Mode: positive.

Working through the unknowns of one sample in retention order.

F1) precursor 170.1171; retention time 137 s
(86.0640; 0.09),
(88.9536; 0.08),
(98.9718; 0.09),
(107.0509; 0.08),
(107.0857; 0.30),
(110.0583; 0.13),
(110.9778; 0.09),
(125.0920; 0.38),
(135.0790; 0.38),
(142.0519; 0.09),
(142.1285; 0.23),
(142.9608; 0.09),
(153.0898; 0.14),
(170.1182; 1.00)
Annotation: Tentative composition C9H16NO2+.

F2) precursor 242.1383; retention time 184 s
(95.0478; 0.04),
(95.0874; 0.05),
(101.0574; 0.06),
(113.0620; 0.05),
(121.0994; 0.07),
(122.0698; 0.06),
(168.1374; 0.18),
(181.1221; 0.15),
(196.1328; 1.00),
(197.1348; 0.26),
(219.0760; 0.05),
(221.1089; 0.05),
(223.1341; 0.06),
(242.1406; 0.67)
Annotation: Neutral losses: CH2O2 to 196.1328, C2H2O3 to 168.1374. Ranked ion formulas (unconfirmed): C12H20NO4+, score 0.74. If right, neutral C12H19NO4, [M+H]+. If C12H20NO4+: fragment formulas: 196.1328 C11H18NO2+, 181.1221 C11H17O2+, 168.1374 C10H18NO+.

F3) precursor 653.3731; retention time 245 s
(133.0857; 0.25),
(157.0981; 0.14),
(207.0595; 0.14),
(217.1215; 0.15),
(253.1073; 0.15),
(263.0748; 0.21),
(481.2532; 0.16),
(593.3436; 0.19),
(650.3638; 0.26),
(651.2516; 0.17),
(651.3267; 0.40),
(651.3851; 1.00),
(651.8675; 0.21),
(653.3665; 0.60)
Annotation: Fragments with one fitting formula: 133.0857 C6H13O3+. Commonly read as 133.0857 (polyethylene glycol unit), though other structures fit.

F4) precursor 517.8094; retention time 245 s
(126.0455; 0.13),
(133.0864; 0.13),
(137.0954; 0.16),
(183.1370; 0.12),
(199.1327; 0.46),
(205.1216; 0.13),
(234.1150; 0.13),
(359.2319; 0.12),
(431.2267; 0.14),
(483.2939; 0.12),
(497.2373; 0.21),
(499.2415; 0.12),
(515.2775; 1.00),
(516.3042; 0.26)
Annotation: Fragments with one fitting formula: 133.0864 C6H13O3+.

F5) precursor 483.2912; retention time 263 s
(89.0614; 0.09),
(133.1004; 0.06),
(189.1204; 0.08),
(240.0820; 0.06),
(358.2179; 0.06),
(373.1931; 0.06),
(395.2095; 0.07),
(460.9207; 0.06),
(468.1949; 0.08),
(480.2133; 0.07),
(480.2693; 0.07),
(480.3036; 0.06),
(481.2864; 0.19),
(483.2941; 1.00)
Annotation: Fragments with one fitting formula: 133.1004 C10H13+.

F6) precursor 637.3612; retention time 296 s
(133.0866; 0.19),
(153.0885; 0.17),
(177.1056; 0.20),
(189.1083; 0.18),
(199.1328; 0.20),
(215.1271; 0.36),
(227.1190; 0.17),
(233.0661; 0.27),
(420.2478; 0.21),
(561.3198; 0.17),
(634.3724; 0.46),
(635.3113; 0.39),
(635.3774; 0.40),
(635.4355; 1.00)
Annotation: Unknown.

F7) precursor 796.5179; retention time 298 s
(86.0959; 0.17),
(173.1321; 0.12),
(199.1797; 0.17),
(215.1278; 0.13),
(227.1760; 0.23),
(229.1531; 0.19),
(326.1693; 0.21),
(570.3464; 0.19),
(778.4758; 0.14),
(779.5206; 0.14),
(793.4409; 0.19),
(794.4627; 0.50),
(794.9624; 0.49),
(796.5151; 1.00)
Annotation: Fragments with one fitting formula: 173.1321 C13H17+, 86.0959 C5H12N+. Commonly read as 86.0959 (leucine or isoleucine immonium), though other structures fit.

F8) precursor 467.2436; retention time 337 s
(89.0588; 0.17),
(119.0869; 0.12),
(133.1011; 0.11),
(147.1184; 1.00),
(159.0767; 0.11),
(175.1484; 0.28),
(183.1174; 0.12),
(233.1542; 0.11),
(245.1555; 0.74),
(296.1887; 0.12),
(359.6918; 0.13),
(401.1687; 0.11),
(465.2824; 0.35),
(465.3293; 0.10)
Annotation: Fragments with one fitting formula: 159.0767 C6H11N2O3+, 133.1011 C10H13+.
